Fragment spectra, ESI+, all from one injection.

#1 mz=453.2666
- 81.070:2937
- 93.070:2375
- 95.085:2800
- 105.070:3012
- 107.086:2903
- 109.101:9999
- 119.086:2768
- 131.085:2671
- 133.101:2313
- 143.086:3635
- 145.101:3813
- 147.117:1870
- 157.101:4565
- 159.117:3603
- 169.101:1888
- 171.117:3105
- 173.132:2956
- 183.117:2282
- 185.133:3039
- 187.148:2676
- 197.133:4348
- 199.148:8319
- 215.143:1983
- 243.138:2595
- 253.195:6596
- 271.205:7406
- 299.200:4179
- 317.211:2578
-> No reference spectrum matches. Formula candidates: C25H41O5S+ 0.86. If C25H41O5S+: fragment formulas: 317.211 C20H29O3+, 299.200 C20H27O2+, 271.205 C19H27O+, 253.195 C19H25+, 243.138 C16H19O2+, 215.143 C15H19O+, 199.148 C15H19+, 197.133 C15H17+, 187.148 C14H19+, 185.133 C14H17+, 183.117 C14H15+, 173.132 C13H17+, 171.117 C13H15+, 169.101 C13H13+, 159.117 C12H15+, 157.101 C12H13+, 147.117 C11H15+, 145.101 C11H13+, 143.086 C11H11+, 133.101 C10H13+, 131.085 C10H11+, 119.086 C9H11+, 109.101 C8H13+, 107.086 C8H11+, 105.070 C8H9+, 95.085 C7H11+, 93.070 C7H9+, 81.070 C6H9+. RT 6.6 min.

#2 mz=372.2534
- 85.029:479 C4H5O2+
- 95.086:368 C7H11+
- 99.044:679 C5H7O2+
- 109.101:300 C8H13+
- 115.075:344 C6H11O2+
- 167.007:245
- 210.128:1429 C15H16N+
- 225.151:1257 C16H19N+•
- 229.180:449 C13H25O3+
- 245.117:283 C15H17O3+
- 252.175:810 C18H22N+
- 259.132:265
- 263.128:278
- 277.143:277
- 280.206:958 C20H26N+
- 295.153:220
- 300.195:1478 C19H26NO2+
- 305.137:352
- 309.168:233
- 319.152:296
- 323.111:238
- 323.148:529
- 337.126:242
- 337.163:469
- 340.138:270
- 340.227:4018 C22H30NO2+
- 355.173:312
- 372.252:9999 precursor
-> Tentative composition C23H34NO3+. Confidence 0.87. RT 7.0 min.

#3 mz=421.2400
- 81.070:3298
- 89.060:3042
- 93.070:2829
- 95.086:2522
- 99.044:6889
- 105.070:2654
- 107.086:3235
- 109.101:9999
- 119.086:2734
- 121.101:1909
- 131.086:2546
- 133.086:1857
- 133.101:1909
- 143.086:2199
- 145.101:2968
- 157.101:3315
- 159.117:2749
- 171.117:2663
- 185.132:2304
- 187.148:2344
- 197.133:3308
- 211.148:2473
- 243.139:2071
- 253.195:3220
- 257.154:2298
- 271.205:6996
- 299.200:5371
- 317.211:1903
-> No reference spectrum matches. No formula scored well. Low-mass fragments fit 171.117 C13H15+, 159.117 C12H15+, 157.101 C12H13+, 145.101 C11H13+, 143.086 C11H11+, 133.101 C10H13+, 133.086 C6H13O3+, 131.086 C10H11+, 121.101 C9H13+, 119.086 C9H11+, 109.101 C8H13+, 107.086 C8H11+, 105.070 C8H9+, 99.044 C5H7O2+, 95.086 C7H11+, 93.070 C7H9+, 89.060 C4H9O2+, 81.070 C6H9+. RT 7.2 min.

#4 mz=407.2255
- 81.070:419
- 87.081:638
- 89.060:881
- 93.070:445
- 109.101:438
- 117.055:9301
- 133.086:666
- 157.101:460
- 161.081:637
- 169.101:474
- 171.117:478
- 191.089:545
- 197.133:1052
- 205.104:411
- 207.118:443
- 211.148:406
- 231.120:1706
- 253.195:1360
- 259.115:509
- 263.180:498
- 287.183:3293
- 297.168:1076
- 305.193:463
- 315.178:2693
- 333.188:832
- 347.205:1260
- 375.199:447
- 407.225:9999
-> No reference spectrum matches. Formula candidates: C23H35O4S+ 0.78. Top candidate: [M+H]+ of C23H34O4S. If C23H35O4S+: fragment formulas: 375.199 C22H31O3S+, 347.205 C21H31O2S+, 333.188 C20H29O2S+, 315.178 C20H27OS+, 305.193 C19H29OS+, 297.168 C20H25S+, 287.183 C19H27S+, 263.180 C20H23+, 259.115 C16H19OS+, 253.195 C19H25+, 231.120 C15H19S+, 211.148 C16H19+, 205.104 C13H17S+, 197.133 C15H17+, 191.089 C12H15S+, 171.117 C13H15+, 169.101 C13H13+, 161.081 C7H13O4+, 157.101 C12H13+, 117.055 C5H9O3+, 109.101 C8H13+, 93.070 C7H9+, 87.081 C5H11O+, 81.070 C6H9+. Losses from the precursor: C2H4O2 to 347.205. RT 6.3 min.

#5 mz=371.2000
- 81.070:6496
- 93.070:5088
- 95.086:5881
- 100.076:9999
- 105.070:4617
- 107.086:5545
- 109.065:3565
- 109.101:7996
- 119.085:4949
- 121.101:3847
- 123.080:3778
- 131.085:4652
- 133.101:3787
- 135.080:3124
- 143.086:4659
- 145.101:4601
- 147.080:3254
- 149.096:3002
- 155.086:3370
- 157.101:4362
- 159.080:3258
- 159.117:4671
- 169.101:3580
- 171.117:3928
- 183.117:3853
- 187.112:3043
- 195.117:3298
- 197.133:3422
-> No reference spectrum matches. Formula candidates: C18H31N2O4S+ 0.46. Low-mass fragments fit 171.117 C13H15+, 169.101 C13H13+, 159.117 C12H15+, 157.101 C12H13+, 155.086 C12H11+, 149.096 C10H13O+, 145.101 C11H13+, 143.086 C11H11+, 135.080 C9H11O+, 133.101 C10H13+, 131.085 C10H11+, 123.080 C8H11O+, 121.101 C9H13+, 119.085 C9H11+, 109.101 C8H13+, 109.065 C7H9O+, 107.086 C8H11+, 105.070 C8H9+, 100.076 C5H10NO+, 95.086 C7H11+, 93.070 C7H9+, 81.070 C6H9+. RT 6.6 min.

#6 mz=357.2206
- 81.070:182 C6H9+
- 83.049:162 C5H7O+
- 83.086:140 C6H11+
- 88.022:759 C3H6NS+
- 93.070:1158 C7H9+
- 95.086:336 C7H11+
- 97.065:172 C6H9O+
- 105.048:1944 C3H9N2S+
- 105.070:156 C8H9+
- 107.086:149 C8H11+
- 109.065:152 C7H9O+
- 111.044:267 C6H7O2+
- 111.081:349 C7H11O+
- 119.086:143 C9H11+
- 139.075:739 C8H11O2+
- 145.101:144 C11H13+
- 152.053:266 C8H10NS+
- 153.138:274 C9H17N2+
- 170.063:214 C8H12NOS+
- 173.096:161 C12H13O+
- 187.127:420 C9H19N2S+
- 198.058:256 C9H12NO2S+
- 216.069:1081 C9H14NO3S+
- 230.084:153 C10H16NO3S+
- 251.128:349
- 254.212:435 C15H28NO2+
- 275.142:509 C12H23N2O3S+
- 357.221:9999 precursor
-> Tentative composition C18H33N2O3S+. Confidence 0.65. RT 6.8 min.

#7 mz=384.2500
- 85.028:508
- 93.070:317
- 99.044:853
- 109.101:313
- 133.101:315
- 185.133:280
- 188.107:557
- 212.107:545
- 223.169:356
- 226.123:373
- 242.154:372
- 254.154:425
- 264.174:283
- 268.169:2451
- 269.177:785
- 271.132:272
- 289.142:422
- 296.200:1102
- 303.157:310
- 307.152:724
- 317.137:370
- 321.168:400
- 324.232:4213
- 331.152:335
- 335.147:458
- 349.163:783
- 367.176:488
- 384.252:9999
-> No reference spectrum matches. No formula scored well. Low-mass fragments fit 133.101 C10H13+, 109.101 C8H13+, 99.044 C5H7O2+, 93.070 C7H9+, 85.028 C4H5O2+. RT 7.0 min.

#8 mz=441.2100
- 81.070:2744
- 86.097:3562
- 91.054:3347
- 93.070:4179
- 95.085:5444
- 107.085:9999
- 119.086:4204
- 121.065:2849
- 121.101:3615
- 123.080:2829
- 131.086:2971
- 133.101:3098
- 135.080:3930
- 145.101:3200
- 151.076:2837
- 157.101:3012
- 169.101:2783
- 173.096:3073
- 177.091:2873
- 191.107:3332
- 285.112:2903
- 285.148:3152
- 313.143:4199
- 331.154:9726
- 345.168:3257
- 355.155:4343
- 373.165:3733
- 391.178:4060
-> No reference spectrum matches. No formula scored well. Low-mass fragments fit 169.101 C13H13+, 157.101 C12H13+, 151.076 C9H11O2+, 145.101 C11H13+, 135.080 C9H11O+, 133.101 C10H13+, 131.086 C10H11+, 123.080 C8H11O+, 121.101 C9H13+, 121.065 C8H9O+, 119.086 C9H11+, 107.085 C8H11+, 95.085 C7H11+, 93.070 C7H9+, 91.054 C7H7+, 86.097 C5H12N+, 81.070 C6H9+. RT 6.8 min.

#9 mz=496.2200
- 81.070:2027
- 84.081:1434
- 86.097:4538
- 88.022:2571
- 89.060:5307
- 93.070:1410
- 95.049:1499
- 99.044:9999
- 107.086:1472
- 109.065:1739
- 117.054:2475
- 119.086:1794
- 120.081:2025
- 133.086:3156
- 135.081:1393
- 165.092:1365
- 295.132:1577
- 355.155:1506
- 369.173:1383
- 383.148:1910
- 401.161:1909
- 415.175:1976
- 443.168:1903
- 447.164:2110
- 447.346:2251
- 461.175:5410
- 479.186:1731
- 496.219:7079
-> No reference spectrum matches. No formula scored well. Low-mass fragments fit 165.092 C10H13O2+, 135.081 C9H11O+, 133.086 C6H13O3+, 120.081 C8H10N+, 119.086 C9H11+, 117.054 C5H9O3+, 109.065 C7H9O+, 107.086 C8H11+, 99.044 C5H7O2+, 95.049 C6H7O+, 93.070 C7H9+, 89.060 C4H9O2+, 86.097 C5H12N+, 84.081 C5H10N+, 81.070 C6H9+. RT 6.4 min.

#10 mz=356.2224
- 81.070:2004 C6H9+
- 85.028:2905 C4H5O2+
- 99.044:1990 C5H7O2+
- 119.086:2027 C9H11+
- 133.101:1950 C10H13+
- 144.081:2367 C10H10N+
- 226.159:9999 C16H20N+
- 233.117:2195 C14H17O3+
- 235.132:1986 C14H19O3+
- 257.154:2646 C17H21O2+
- 261.112:3327
- 261.148:2353 C16H21O3+
- 275.164:3130 C17H23O3+
- 278.191:2048 C20H24N+
- 279.123:2602
- 280.135:2856
- 289.107:1999
- 293.138:3867
- 296.201:4021 C20H26NO+
- 303.159:3881
- 307.118:3159
- 307.154:2389
- 321.133:5429
- 321.170:6205
- 324.145:2807
- 339.143:4521
- 339.181:4819
- 356.219:4357 precursor
-> Tentative composition C22H30NO3+. Confidence 0.81. RT 6.6 min.

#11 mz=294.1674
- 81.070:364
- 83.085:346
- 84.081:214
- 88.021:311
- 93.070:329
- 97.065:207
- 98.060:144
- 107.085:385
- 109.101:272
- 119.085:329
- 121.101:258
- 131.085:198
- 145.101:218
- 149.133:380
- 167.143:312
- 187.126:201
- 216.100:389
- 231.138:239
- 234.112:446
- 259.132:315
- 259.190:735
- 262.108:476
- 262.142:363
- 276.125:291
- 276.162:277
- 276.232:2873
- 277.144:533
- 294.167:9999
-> Ion formula C14H25NNaO4+; adduct and structure open. This ion alone may not settle the call. RT 6.6 min.

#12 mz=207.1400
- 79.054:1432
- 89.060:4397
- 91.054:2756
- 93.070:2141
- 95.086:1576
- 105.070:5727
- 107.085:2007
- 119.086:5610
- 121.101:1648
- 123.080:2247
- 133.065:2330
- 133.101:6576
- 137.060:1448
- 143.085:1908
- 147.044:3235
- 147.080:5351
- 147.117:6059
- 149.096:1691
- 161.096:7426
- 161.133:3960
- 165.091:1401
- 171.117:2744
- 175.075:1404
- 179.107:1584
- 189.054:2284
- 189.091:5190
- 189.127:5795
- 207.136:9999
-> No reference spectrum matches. No formula scored well. Low-mass fragments fit 165.091 C10H13O2+, 161.133 C12H17+, 137.060 C8H9O2+, 133.101 C10H13+, 121.101 C9H13+, 119.086 C9H11+, 105.070 C8H9+, 95.086 C7H11+, 93.070 C7H9+, 89.060 C4H9O2+. RT 6.4 min.

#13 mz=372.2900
- 81.070:2290 C6H9+
- 85.029:9999 C4H5O2+
- 86.097:2577 C5H12N+
- 95.086:3104 C7H11+
- 99.044:893 C5H7O2+
- 109.101:1150 C8H13+
- 133.101:394
- 144.102:592 C7H14NO2+
- 146.118:697 C7H16NO2+
- 149.133:542 C11H17+
- 151.148:2558 C11H19+
- 175.148:1355 C13H19+
- 193.159:1029 C13H21O+
- 199.181:1308
- 227.176:561
- 295.190:829
-> Tentative composition C24H38NO2+. Confidence 0.59. RT 6.4 min.

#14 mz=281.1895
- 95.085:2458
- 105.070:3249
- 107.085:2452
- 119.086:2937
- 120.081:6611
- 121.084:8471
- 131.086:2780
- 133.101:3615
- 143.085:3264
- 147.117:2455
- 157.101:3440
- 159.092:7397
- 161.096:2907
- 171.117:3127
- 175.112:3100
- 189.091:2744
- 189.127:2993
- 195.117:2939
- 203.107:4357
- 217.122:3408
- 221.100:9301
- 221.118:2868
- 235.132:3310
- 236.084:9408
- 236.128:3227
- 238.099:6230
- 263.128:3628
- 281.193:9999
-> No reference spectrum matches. No formula scored well. Low-mass fragments fit 171.117 C13H15+, 157.101 C12H13+, 147.117 C11H15+, 143.085 C11H11+, 133.101 C10H13+, 131.086 C10H11+, 119.086 C9H11+, 107.085 C8H11+, 105.070 C8H9+, 95.085 C7H11+. RT 6.5 min.

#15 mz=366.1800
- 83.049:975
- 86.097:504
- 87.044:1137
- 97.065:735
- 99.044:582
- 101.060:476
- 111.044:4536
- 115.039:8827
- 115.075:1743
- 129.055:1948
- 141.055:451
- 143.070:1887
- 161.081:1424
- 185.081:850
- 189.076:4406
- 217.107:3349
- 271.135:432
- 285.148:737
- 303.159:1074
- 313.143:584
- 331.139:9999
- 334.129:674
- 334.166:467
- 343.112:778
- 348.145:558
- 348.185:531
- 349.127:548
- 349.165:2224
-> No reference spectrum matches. No formula scored well. Low-mass fragments fit 143.070 C7H11O3+, 129.055 C6H9O3+, 115.075 C6H11O2+, 115.039 C5H7O3+, 111.044 C6H7O2+, 99.044 C5H7O2+, 97.065 C6H9O+, 87.044 C4H7O2+, 86.097 C5H12N+, 83.049 C5H7O+. RT 6.3 min.

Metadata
Source given for the study: environmental samples
Instrument: Q Exactive
Extract: solid-phase extraction (PPL)
Material: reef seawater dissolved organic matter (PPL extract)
Setting: coral reef, Moorea
Data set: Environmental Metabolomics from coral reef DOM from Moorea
